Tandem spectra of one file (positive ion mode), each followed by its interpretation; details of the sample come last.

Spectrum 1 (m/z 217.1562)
**medium (5-20%)** 70.063; 112.076 [C6H10NO+]; 116.073 [C5H10NO2+]; 144.104 [C7H14NO2+]
**strong (above 20% of base peak)** 84.081 [C5H10N+]; 130.087 [C6H12NO2+]; 130.123 [C7H16NO+]; 158.083 [C7H12NO3+]; 175.145 [C8H19N2O2+]; 217.156 [C10H21N2O3+ precursor]
Annotation: C10H21N2O3+; most likely C10H20N2O3 as [M+H]+. No structure assigned. Class: Carboxylic acids and derivatives. (p = 0.85). Observed at 0.3 min.
Candidates for C10H20N2O3 [M+H]+, with the chance of each: N2-acetyl,N6,N6-dimethyllysine, CC(=O)NC(CCCCN(C)C)C(=O)O (21%); none of these (79%)

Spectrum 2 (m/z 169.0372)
**strong (above 20% of base peak)** 95.061; 96.020 [C3H2N3O+]; 96.068; 123.057; 124.016 [C4H2N3O2+]; 124.052; 126.031 [C4H4N3O2+]; 141.042 [C4H5N4O2+]; 152.010; 169.037 [C5H5N4O3+ precursor]
Annotation: [M+H]+ of C5H4N4O3, probably Uric acid, O=c1[nH]c(=O)c2[nH]c(O)nc2[nH]1. Class: Imidazopyrimidines. (p = 0.81). Observed at 0.3 min.
Candidates for C5H4N4O3 [M+H]+, with the chance of each: Uric acid, O=c1[nH]c(=O)c2[nH]c(O)nc2[nH]1 (81%); 2,4-dihydro-1H-pyrazolo[4,3-d]pyrimidine-3,5,7-trione, O=c1[nH]c(=O)c2[nH][nH]c(=O)c2[nH]1 (4%); none of these (15%)

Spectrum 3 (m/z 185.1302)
**weak (below 5%)** 70.064; 98.989; 99.066; 100.076; 125.107
**medium (5-20%)** 84.959; 127.096; 174.986
**strong (above 20% of base peak)** 98.060 [C5H8NO+]; 126.092 [C7H12NO+ (*CCCN1CCCC1=O)]
Annotation: [M+H]+ of C9H16N2O2, probably N-[3-(2-oxopyrrolidin-1-yl)propyl]acetamide, CC(=O)NCCCN1CCCC1=O. Class: Pyrrolidines. (p = 0.76). Observed at 0.7 min.
Candidates for C9H16N2O2 [M+H]+, with the chance of each: N-[3-(2-oxopyrrolidin-1-yl)propyl]acetamide, CC(=O)NCCCN1CCCC1=O (76%); none of these (24%)

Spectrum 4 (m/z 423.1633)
**medium (5-20%)** 144.983; 149.095 [C8H14NaO+]; 150.078; 151.076 [C9H11O2+]; 199.023; 209.118; 236.028; 248.133; 371.071
**strong (above 20% of base peak)** 247.132 [C13H20NaO3+]
Annotation: C19H28NaO9+; most likely C19H28O9 as [M+Na]+. No structure assigned. This ion alone may not settle the call. (p = 0.79). Observed at 2.6 min.

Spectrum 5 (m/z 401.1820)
**medium (5-20%)** 208.142
**strong (above 20% of base peak)** 95.086 [C7H11+]; 119.087 [C9H11+]; 123.082 [C8H11O+]; 135.118 [C10H15+]; 149.098 [C10H13O+]; 161.133 [C12H17+]; 165.129 [C11H17O+]; 189.128 [C13H17O+]; 207.140 [C13H19O2+]
Annotation: C19H29O9+; most likely C19H28O9 as [M+H]+. No structure assigned. (p = 0.83). Observed at 2.7 min.

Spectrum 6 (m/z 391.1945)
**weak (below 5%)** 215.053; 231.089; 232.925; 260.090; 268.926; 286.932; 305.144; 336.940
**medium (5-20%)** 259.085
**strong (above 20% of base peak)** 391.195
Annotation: The ion is C16H32NaO9+. This ion alone may not settle the call. Observed at 3.1 min.

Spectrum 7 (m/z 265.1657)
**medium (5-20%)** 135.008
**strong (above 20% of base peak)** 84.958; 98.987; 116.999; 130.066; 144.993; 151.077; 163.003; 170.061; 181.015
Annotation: The ion is C12H25O6+. This ion alone may not settle the call. Much of the strong signal is not assigned to this ion. Observed at 3.3 min.

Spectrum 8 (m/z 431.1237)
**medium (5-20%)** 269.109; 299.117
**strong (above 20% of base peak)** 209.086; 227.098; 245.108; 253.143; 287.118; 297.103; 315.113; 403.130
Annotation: Reads as metal adduct ion. This scan alone may not settle the call. (p = 0.75). Observed at 3.6 min.

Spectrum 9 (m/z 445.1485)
**medium (5-20%)** 223.087; 243.126 [C12H19O5+]; 261.139
**strong (above 20% of base peak)** 137.060 [C8H9O2+]; 227.098; 233.119 [C14H17O3+]; 269.111; 287.117 [C13H19O7+]; 305.128 [C13H21O8+]; 315.113 [C14H19O8+]
Annotation: C18H30KO10+; most likely C18H30O10 as [M+K]+. No structure assigned. This ion alone may not settle the call. (p = 0.83). Observed at 3.6 min.

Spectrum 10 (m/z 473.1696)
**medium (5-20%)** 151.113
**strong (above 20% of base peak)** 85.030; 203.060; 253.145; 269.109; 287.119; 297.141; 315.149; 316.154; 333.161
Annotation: Precursor loses C6H8O6 to 297.141. Fragments with one fitting formula: 85.030 C4H5O2+. No confident formula. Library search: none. Observed at 4.0 min.

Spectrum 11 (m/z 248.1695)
**medium (5-20%)** 136.120; 171.137; 231.142 [C12H23O2S+]
**strong (above 20% of base peak)** 69.071 [C5H9+]; 95.085 [C7H11+]; 97.065 [C6H9O+]; 107.086 [C8H11+]; 109.102 [C8H13+]; 135.117 [C10H15+]; 153.129 [C10H17O+]
Annotation: The ion is C12H26NO2S+. This scan alone may not settle the call. (p = 0.94). Observed at 4.4 min.

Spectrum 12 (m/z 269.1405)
**weak (below 5%)** 148.987; 154.062; 176.943
**medium (5-20%)** 135.044 [C8H7O2+]; 139.041 [C7H7O3+]; 210.123
**strong (above 20% of base peak)** 153.057 [C8H9O3+]; 209.119 [C12H17O3+]
Annotation: [M+H]+ of C14H20O5; best candidate, uncertain: CCCCCc1oc(CCC(=O)O)c(C(=O)O)c1C. (p = 0.62). Observed at 4.7 min.
Candidates for C14H20O5 [M+H]+, with the chance of each: CCCCCc1oc(CCC(=O)O)c(C(=O)O)c1C (62%); none of these (38%)

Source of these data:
Species: Homo sapiens
Acquired on: impact
Material: Urine
Method: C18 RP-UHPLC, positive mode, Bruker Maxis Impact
Clinical group: type 1 diabetes
Project: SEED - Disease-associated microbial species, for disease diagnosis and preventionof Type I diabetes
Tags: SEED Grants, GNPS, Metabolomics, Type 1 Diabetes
